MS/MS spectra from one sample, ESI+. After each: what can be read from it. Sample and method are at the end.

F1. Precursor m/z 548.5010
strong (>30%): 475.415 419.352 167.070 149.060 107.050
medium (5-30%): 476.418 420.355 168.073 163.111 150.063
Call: [M+NH4]+ of C35H62O3; probably Irganox 1076, CCCCCCCCCCCCCCCCCCOC(=O)CCc1cc(C(C)(C)C)c(O)c(C(C)(C)C)c1 or a near isomer. Likely class: Fatty Acyls. Confidence 0.72. RT 1152 s.
Ranked candidates for C35H62O3 [M+NH4]+: 72% Irganox 1076, CCCCCCCCCCCCCCCCCCOC(=O)CCc1cc(C(C)(C)C)c(O)c(C(C)(C)C)c1; 5% octadecyl 3-(2,3-ditert-butyl-4-hydroxyphenyl)propanoate, CCCCCCCCCCCCCCCCCCOC(=O)CCc1ccc(O)c(C(C)(C)C)c1C(C)(C)C; 23% other
Peaks: 475.415: C31H55O3+ (loss of C4H11N); 419.352: C27H47O3+; 167.070: C9H11O3+; 163.111: C11H15O+; 149.060: C9H9O2+; 107.050: C7H7O+

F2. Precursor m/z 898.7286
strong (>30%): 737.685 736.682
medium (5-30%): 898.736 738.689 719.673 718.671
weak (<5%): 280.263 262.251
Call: A weak lead: HexCer 46:2;O4, C52H99NO10, [M+H]+. Confidence 0.50. RT 1172 s.
Peaks: 898.736: C52H100NO10+ (precursor); 736.682: C46H90NO5+; 718.671: C46H88NO4+; 280.263: C18H34NO+

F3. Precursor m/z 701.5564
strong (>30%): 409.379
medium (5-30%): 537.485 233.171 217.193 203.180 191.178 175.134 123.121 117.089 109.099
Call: Ion C46H78KO2+, likely [M+K]+ of C46H78O2; structure open. This ion alone may not settle the call. Confidence 0.74. RT 1132 s.
Peaks: 409.379: C30H49+; 217.193: C16H25+; 203.180: C15H23+; 191.178: C14H23+; 117.089: C6H13O2+; 109.099: C8H13+

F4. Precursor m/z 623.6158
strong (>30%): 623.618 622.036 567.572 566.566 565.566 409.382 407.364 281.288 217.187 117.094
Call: Unassigned. RT 1159 s.

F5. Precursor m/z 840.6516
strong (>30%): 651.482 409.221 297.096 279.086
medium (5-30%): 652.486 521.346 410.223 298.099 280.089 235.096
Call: Ion C48H90NO10+, likely [M+NH4]+ of C48H86O10; structure open. Confidence 0.81. RT 1173 s.
Peaks: 651.482: C38H67O8+; 409.221: C22H33O7+; 297.096: C14H17O7+; 279.086: C14H15O6+; 235.096: C13H15O4+

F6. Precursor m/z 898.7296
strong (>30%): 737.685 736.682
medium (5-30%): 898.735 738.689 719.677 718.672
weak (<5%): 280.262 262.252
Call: A weak lead: HexCer 46:2;O4, C52H99NO10, [M+H]+. Confidence 0.50. RT 1173 s.
Peaks: 898.735: C52H100NO10+ (precursor); 736.682: C46H90NO5+; 718.672: C46H88NO4+; 280.262: C18H34NO+

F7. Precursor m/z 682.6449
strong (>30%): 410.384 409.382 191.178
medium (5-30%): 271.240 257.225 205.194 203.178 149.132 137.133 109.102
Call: Low-mass fragments fit 137.133 C10H17+, 109.102 C8H13+. RT 1163 s.

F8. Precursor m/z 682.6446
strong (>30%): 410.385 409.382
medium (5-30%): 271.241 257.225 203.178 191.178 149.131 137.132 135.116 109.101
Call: Ion C46H84NO2+, likely [M+NH4]+ of C46H80O2; structure open. A better scan would help confirm this. Confidence 0.87. RT 1147 s.
Peaks: 409.382: C30H49+; 271.241: C20H31+; 257.225: C19H29+; 203.178: C15H23+; 191.178: C14H23+; 149.131: C11H17+; 137.132: C10H17+; 135.116: C10H15+; 109.101: C8H13+

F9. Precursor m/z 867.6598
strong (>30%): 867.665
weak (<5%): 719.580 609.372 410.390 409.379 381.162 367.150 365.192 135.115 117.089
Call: Unknown. RT 1155 s.

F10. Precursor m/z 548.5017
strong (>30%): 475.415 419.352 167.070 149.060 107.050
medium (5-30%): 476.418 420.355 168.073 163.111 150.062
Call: [M+NH4]+ of C35H62O3; probably Irganox 1076, CCCCCCCCCCCCCCCCCCOC(=O)CCc1cc(C(C)(C)C)c(O)c(C(C)(C)C)c1 or a near isomer. Likely class: Fatty Acyls. Confidence 0.72. RT 1153 s.
Ranked candidates for C35H62O3 [M+NH4]+: 72% Irganox 1076, CCCCCCCCCCCCCCCCCCOC(=O)CCc1cc(C(C)(C)C)c(O)c(C(C)(C)C)c1; 5% octadecyl 3-(2,3-ditert-butyl-4-hydroxyphenyl)propanoate, CCCCCCCCCCCCCCCCCCOC(=O)CCc1ccc(O)c(C(C)(C)C)c1C(C)(C)C; 23% other
Peaks: 475.415: C31H55O3+ (loss of C4H11N); 419.352: C27H47O3+; 167.070: C9H11O3+; 163.111: C11H15O+; 149.060: C9H9O2+; 107.050: C7H7O+

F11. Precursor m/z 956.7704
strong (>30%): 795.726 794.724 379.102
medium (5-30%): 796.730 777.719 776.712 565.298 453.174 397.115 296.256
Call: Ion formula probably C62H102NO6+. RT 1159 s.

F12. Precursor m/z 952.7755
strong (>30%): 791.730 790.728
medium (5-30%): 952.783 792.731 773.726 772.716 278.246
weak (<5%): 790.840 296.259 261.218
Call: Mass differences fit C6H10O5 to 790.728, C6H12O6 to 772.716. RT 1179 s.

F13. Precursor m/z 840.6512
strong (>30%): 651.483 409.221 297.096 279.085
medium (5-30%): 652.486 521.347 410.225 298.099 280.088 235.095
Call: Ion C48H90NO10+, likely [M+NH4]+ of C48H86O10; structure open. Confidence 0.81. RT 1172 s.
Peaks: 651.483: C38H67O8+; 409.221: C22H33O7+; 297.096: C14H17O7+; 279.085: C14H15O6+; 235.095: C13H15O4+

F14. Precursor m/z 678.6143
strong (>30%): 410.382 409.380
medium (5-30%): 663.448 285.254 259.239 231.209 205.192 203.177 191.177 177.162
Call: Ion formula probably C46H80NO2+. Confidence 0.56. RT 1143 s.
Peaks: 409.380: C30H49+; 285.254: C21H33+; 259.239: C19H31+; 231.209: C17H27+; 205.192: C15H25+; 203.177: C15H23+; 191.177: C14H23+; 177.162: C13H21+

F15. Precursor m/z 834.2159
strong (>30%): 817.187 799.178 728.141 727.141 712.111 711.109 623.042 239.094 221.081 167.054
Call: Mass differences fit NH3 to 817.187, H2O + NH3 to 799.178. RT 1141 s.

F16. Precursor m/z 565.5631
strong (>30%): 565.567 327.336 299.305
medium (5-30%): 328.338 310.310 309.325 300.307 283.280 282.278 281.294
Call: [M+H]+ of C36H72N2O2; probably N-[2-(hexadecanoylamino)ethyl]octadecanamide, CCCCCCCCCCCCCCCCCC(=O)NCCNC(=O)CCCCCCCCCCCCCCC or a near isomer. Confidence 0.72. RT 1163 s.
Ranked candidates for C36H72N2O2 [M+H]+: 72% N-[2-(hexadecanoylamino)ethyl]octadecanamide, CCCCCCCCCCCCCCCCCC(=O)NCCNC(=O)CCCCCCCCCCCCCCC; 28% other
Peaks: 565.567: C36H73N2O2+ (precursor); 327.336: C20H43N2O+; 310.310: C20H40NO+; 309.325: C20H41N2+; 299.305: C18H39N2O+; 282.278: C18H36NO+; 281.294: C18H37N2+

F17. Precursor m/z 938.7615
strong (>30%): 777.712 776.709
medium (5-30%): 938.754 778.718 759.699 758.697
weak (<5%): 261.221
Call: Mass differences fit C6H10O5 to 776.709, C6H12O6 to 758.697. RT 1140 s.

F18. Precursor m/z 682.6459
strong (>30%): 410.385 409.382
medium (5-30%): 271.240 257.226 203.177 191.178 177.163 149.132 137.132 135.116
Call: Ion C46H84NO2+, likely [M+NH4]+ of C46H80O2; structure open. A better scan would help confirm this. Confidence 0.86. RT 1148 s.
Peaks: 409.382: C30H49+; 271.240: C20H31+; 257.226: C19H29+; 203.177: C15H23+; 191.178: C14H23+; 177.163: C13H21+; 149.132: C11H17+; 137.132: C10H17+; 135.116: C10H15+

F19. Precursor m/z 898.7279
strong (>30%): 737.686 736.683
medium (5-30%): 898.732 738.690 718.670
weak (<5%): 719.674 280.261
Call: A weak lead: HexCer 46:2;O4, C52H99NO10, [M+H]+. Confidence 0.50. RT 1164 s.
Peaks: 898.732: C52H100NO10+ (precursor); 736.683: C46H90NO5+; 718.670: C46H88NO4+

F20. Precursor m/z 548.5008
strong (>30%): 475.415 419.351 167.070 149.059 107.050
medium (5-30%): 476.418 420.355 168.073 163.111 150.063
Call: [M+NH4]+ of C35H62O3; probably Irganox 1076, CCCCCCCCCCCCCCCCCCOC(=O)CCc1cc(C(C)(C)C)c(O)c(C(C)(C)C)c1 or a near isomer. Likely class: Fatty Acyls. Confidence 0.72. RT 1150 s.
Ranked candidates for C35H62O3 [M+NH4]+: 72% Irganox 1076, CCCCCCCCCCCCCCCCCCOC(=O)CCc1cc(C(C)(C)C)c(O)c(C(C)(C)C)c1; 5% octadecyl 3-(2,3-ditert-butyl-4-hydroxyphenyl)propanoate, CCCCCCCCCCCCCCCCCCOC(=O)CCc1ccc(O)c(C(C)(C)C)c1C(C)(C)C; 23% other
Peaks: 475.415: C31H55O3+ (loss of C4H11N); 419.351: C27H47O3+; 167.070: C9H11O3+; 163.111: C11H15O+; 149.059: C9H9O2+; 107.050: C7H7O+

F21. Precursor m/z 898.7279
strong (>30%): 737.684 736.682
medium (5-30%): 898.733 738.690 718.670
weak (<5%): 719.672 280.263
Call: A weak lead: HexCer 46:2;O4, C52H99NO10, [M+H]+. Confidence 0.50. RT 1174 s.
Peaks: 898.733: C52H100NO10+ (precursor); 737.684: C50H89O3+; 736.682: C46H90NO5+; 718.670: C46H88NO4+

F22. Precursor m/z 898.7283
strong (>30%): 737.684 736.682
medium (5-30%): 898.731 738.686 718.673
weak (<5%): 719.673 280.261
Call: A weak lead: HexCer 46:2;O4, C52H99NO10, [M+H]+. Confidence 0.50. RT 1173 s.
Peaks: 898.731: C52H100NO10+ (precursor); 737.684: C50H89O3+; 736.682: C46H90NO5+; 719.673: C50H87O2+; 718.673: C46H88NO4+

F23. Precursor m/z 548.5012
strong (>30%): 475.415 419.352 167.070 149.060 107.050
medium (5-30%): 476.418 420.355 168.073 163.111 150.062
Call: [M+NH4]+ of C35H62O3; probably Irganox 1076, CCCCCCCCCCCCCCCCCCOC(=O)CCc1cc(C(C)(C)C)c(O)c(C(C)(C)C)c1 or a near isomer. Likely class: Fatty Acyls. Confidence 0.72. RT 1154 s.
Ranked candidates for C35H62O3 [M+NH4]+: 72% Irganox 1076, CCCCCCCCCCCCCCCCCCOC(=O)CCc1cc(C(C)(C)C)c(O)c(C(C)(C)C)c1; 5% octadecyl 3-(2,3-ditert-butyl-4-hydroxyphenyl)propanoate, CCCCCCCCCCCCCCCCCCOC(=O)CCc1ccc(O)c(C(C)(C)C)c1C(C)(C)C; 23% other
Peaks: 475.415: C31H55O3+ (loss of C4H11N); 419.352: C27H47O3+; 167.070: C9H11O3+; 163.111: C11H15O+; 149.060: C9H9O2+; 107.050: C7H7O+

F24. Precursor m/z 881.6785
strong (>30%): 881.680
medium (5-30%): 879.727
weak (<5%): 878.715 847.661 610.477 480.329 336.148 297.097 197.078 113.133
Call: Ion formula probably C50H93N2O10+. This ion alone may not settle the call. RT 1181 s.

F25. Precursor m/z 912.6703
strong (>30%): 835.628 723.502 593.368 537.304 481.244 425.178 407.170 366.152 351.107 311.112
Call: Ion formula probably C49H95NNaO12+. This ion alone may not settle the call. Confidence 0.68. RT 1151 s.
Peaks: 723.502: C39H72NaO10+

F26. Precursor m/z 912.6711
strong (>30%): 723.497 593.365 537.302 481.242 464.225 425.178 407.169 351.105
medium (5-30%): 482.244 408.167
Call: Ion formula probably C49H95NNaO12+. This ion alone may not settle the call. Confidence 0.57. RT 1135 s.
Peaks: 723.497: C39H72NaO10+

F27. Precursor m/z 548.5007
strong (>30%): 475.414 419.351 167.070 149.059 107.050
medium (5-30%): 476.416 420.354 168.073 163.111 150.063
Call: [M+NH4]+ of C35H62O3; probably Irganox 1076, CCCCCCCCCCCCCCCCCCOC(=O)CCc1cc(C(C)(C)C)c(O)c(C(C)(C)C)c1 or a near isomer. Likely class: Fatty Acyls. Confidence 0.72. RT 1155 s.
Ranked candidates for C35H62O3 [M+NH4]+: 72% Irganox 1076, CCCCCCCCCCCCCCCCCCOC(=O)CCc1cc(C(C)(C)C)c(O)c(C(C)(C)C)c1; 5% octadecyl 3-(2,3-ditert-butyl-4-hydroxyphenyl)propanoate, CCCCCCCCCCCCCCCCCCOC(=O)CCc1ccc(O)c(C(C)(C)C)c1C(C)(C)C; 23% other
Peaks: 475.414: C31H55O3+ (loss of C4H11N); 419.351: C27H47O3+; 167.070: C9H11O3+; 163.111: C11H15O+; 149.059: C9H9O2+; 107.050: C7H7O+

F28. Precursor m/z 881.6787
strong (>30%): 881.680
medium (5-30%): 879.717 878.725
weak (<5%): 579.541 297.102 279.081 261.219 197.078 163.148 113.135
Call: Ion formula probably C50H93N2O10+. This ion alone may not settle the call. RT 1179 s.

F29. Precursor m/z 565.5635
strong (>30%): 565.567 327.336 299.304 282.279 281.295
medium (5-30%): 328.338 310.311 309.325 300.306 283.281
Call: [M+H]+ of C36H72N2O2; probably N-[2-(hexadecanoylamino)ethyl]octadecanamide, CCCCCCCCCCCCCCCCCC(=O)NCCNC(=O)CCCCCCCCCCCCCCC or a near isomer. Confidence 0.72. RT 1162 s.
Ranked candidates for C36H72N2O2 [M+H]+: 72% N-[2-(hexadecanoylamino)ethyl]octadecanamide, CCCCCCCCCCCCCCCCCC(=O)NCCNC(=O)CCCCCCCCCCCCCCC; 28% other
Peaks: 565.567: C36H73N2O2+ (precursor); 327.336: C20H43N2O+; 310.311: C20H40NO+; 309.325: C20H41N2+; 299.304: C18H39N2O+; 282.279: C18H36NO+; 281.295: C18H37N2+

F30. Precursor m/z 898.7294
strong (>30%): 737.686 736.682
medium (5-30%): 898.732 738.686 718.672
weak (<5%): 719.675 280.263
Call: A weak lead: HexCer 46:2;O4, C52H99NO10, [M+H]+. Confidence 0.50. RT 1162 s.
Peaks: 898.732: C52H100NO10+ (precursor); 736.682: C46H90NO5+; 718.672: C46H88NO4+

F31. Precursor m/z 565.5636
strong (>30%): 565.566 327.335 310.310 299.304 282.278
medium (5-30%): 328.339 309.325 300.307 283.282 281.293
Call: [M+H]+ of C36H72N2O2; probably N-[2-(hexadecanoylamino)ethyl]octadecanamide, CCCCCCCCCCCCCCCCCC(=O)NCCNC(=O)CCCCCCCCCCCCCCC or a near isomer. Confidence 0.72. RT 1159 s.
Ranked candidates for C36H72N2O2 [M+H]+: 72% N-[2-(hexadecanoylamino)ethyl]octadecanamide, CCCCCCCCCCCCCCCCCC(=O)NCCNC(=O)CCCCCCCCCCCCCCC; 28% other
Peaks: 565.566: C36H73N2O2+ (precursor); 327.335: C20H43N2O+; 310.310: C20H40NO+; 309.325: C20H41N2+; 299.304: C18H39N2O+; 282.278: C18H36NO+; 281.293: C18H37N2+

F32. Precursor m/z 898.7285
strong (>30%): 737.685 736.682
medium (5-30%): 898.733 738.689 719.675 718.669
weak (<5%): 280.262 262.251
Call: A weak lead: HexCer 46:2;O4, C52H99NO10, [M+H]+. Confidence 0.50. RT 1164 s.
Peaks: 898.733: C52H100NO10+ (precursor); 736.682: C46H90NO5+; 718.669: C46H88NO4+

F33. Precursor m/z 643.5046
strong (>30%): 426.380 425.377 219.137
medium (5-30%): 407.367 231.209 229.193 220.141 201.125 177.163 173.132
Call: Candidate ion formulas, none certain: C39H67N2O5+ (100% of fragment height). RT 1180 s.

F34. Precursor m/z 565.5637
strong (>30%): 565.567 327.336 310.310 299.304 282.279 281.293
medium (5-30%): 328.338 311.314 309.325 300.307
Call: [M+H]+ of C36H72N2O2; probably N-[2-(hexadecanoylamino)ethyl]octadecanamide, CCCCCCCCCCCCCCCCCC(=O)NCCNC(=O)CCCCCCCCCCCCCCC or a near isomer. Confidence 0.72. RT 1161 s.
Ranked candidates for C36H72N2O2 [M+H]+: 72% N-[2-(hexadecanoylamino)ethyl]octadecanamide, CCCCCCCCCCCCCCCCCC(=O)NCCNC(=O)CCCCCCCCCCCCCCC; 28% other
Peaks: 565.567: C36H73N2O2+ (precursor); 327.336: C20H43N2O+; 310.310: C20H40NO+; 309.325: C20H41N2+; 299.304: C18H39N2O+; 282.279: C18H36NO+; 281.293: C18H37N2+

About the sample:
Organism or sample type: Euphorbia fiherenensis
Instrument: Maxis II q-TOF
Preparation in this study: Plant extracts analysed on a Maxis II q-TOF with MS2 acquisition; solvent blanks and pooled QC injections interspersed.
Material: trunk
Data set: Various plant parts
MassIVE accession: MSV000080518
